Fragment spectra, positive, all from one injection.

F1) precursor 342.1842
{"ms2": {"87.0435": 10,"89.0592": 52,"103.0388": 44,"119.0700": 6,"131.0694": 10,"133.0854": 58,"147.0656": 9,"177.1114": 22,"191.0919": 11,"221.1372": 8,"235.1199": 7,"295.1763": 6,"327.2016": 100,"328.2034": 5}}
Likely magnesium adduct ion: MgC18H28N3S+. RT = 2.4 min

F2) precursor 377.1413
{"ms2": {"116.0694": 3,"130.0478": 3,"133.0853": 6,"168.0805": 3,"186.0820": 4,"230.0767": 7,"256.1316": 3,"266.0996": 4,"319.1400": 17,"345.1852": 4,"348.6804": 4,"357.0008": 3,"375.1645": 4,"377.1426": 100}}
Tentative composition C14H26NaO10+. This scan alone may not settle the call. RT = 2.4 min

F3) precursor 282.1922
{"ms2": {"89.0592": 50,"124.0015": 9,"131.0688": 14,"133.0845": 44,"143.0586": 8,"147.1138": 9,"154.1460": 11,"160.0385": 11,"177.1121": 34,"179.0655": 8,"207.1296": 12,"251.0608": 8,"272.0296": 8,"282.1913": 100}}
Ion formula C12H28NO6+; adduct and structure open. This scan alone may not settle the call. RT = 2.4 min

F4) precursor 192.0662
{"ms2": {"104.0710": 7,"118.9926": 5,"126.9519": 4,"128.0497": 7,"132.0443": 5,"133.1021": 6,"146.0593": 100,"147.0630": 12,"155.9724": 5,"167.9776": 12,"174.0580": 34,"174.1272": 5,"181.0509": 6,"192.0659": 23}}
Tentatively (2-oxo-2,3-dihydro-1H-indol-3-yl)acetic acid, O=C(O)CC1C(O)=Nc2ccccc21 (C10H9NO3, [M+H]+). This scan alone may not settle the call. RT = 2.5 min.
Assigned peaks: 192.0659 C10H10NO3+ precursor; 146.0593 C9H8NO+ loss of CH2O2; 132.0443 C8H6NO+ loss of C2H4O2; 128.0497 C9H6N+ loss of CH2O2 + H2O
Possible structures for C10H9NO3 [M+H]+ (probability): 57% (2-oxo-2,3-dihydro-1H-indol-3-yl)acetic acid, O=C(O)CC1C(O)=Nc2ccccc21; 4% 5-hydroxyindole-3-acetic acid, O=C(O)Cc1c[nH]c2ccc(O)cc12; 39% other

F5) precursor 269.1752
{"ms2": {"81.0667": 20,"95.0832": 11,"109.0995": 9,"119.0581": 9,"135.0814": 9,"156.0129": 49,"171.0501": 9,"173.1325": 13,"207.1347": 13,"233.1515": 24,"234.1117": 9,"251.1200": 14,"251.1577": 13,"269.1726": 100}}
Fragments with one fitting formula: 135.0814 C9H11O+. RT = 2.5 min

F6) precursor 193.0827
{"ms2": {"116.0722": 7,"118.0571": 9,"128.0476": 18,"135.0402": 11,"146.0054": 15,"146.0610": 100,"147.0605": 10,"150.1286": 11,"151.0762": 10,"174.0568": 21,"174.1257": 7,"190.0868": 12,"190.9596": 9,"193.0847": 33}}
No annotation. RT = 2.5 min

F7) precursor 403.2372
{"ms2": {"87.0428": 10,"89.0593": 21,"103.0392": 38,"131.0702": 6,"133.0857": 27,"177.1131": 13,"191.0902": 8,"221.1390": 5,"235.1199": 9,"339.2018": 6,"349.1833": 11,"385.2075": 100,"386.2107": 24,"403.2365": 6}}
Likely magnesium adduct ion: MgC14H36N4O6Na+. RT = 2.5 min

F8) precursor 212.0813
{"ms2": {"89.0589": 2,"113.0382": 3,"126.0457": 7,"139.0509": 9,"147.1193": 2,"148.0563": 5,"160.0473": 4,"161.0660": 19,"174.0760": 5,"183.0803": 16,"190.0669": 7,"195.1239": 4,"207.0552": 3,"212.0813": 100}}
Tentative composition C12H10N3O+. This scan alone may not settle the call. RT = 2.5 min

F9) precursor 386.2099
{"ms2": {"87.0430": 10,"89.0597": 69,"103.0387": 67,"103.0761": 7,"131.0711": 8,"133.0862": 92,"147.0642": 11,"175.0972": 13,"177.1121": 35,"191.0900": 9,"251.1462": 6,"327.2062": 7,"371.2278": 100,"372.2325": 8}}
Likely magnesium adduct ion: MgC13H34N2O9+. RT = 2.6 min

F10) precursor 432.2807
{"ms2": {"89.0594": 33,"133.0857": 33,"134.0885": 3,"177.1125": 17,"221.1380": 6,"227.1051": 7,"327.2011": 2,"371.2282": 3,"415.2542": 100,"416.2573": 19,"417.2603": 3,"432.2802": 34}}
Likely Nonaethylene glycol, OCCOCCOCCOCCOCCOCCOCCOCCOCCO (C18H38O10, [M+NH4]+). Class: Organooxygen compounds. RT = 2.6 min.
Assigned peaks: 432.2802 C18H42NO10+ precursor; 415.2542 C18H39O10+ loss of NH3; 221.1380 C10H21O5+ from *CCOCCOCCOCCOCCO; 177.1125 C8H17O4+ from *CCOCCOCCOCCO; 133.0857 C6H13O3+ from *CCOCCOCCO; 89.0594 C4H9O2+ from *CCOCCO
Possible structures for C18H38O10 [M+NH4]+ (probability): 87% Nonaethylene glycol, OCCOCCOCCOCCOCCOCCOCCOCCOCCO; 13% other

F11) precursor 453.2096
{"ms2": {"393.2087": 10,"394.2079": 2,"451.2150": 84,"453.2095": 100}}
Ion formula C18H38KO10+; adduct and structure open. This ion alone may not settle the call. RT = 2.6 min

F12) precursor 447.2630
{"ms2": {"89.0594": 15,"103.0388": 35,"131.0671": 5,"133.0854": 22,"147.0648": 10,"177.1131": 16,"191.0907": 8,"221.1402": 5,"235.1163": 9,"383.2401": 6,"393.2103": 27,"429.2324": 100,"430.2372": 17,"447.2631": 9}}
Fragments with one fitting formula: 103.0388 C4H7O3+, 89.0594 C4H9O2+. Possible markers: 89.0594 (polyethylene glycol unit). RT = 2.7 min

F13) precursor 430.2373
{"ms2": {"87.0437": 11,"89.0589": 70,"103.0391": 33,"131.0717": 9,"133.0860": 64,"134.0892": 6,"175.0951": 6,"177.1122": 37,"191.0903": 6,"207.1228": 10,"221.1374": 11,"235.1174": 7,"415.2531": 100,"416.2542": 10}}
Fragments with one fitting formula: 103.0391 C4H7O3+, 89.0589 C4H9O2+, 87.0437 C4H7O2+. Possible markers: 89.0589 (polyethylene glycol unit). RT = 2.7 min

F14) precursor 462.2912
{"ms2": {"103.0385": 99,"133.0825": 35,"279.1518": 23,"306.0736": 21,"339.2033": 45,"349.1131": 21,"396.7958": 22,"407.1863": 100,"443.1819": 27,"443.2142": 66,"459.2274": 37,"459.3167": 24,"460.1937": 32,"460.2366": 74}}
Tentative composition C19H44NO11+. This scan alone may not settle the call. Much of the strong signal is not assigned to this ion. RT = 2.7 min

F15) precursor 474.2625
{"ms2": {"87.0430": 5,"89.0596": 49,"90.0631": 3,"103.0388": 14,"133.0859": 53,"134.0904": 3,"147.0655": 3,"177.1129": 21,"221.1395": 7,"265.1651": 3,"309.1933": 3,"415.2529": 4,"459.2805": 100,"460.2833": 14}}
Fragments with one fitting formula: 103.0388 C4H7O3+, 89.0596 C4H9O2+. Possible markers: 89.0596 (polyethylene glycol unit). RT = 2.8 min

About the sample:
Species: Homo sapiens
MS platform: maXis impact HD
Study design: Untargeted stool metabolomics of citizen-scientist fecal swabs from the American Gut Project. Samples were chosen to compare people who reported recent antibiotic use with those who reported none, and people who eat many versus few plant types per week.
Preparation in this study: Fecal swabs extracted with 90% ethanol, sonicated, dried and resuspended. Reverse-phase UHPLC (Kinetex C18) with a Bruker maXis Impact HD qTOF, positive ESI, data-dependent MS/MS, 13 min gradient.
Extract: 90% ethanol-water
Method: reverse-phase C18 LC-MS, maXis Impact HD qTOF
Material: stool (fecal swab)
Project: American Gut Phase 1 - Metabolomics
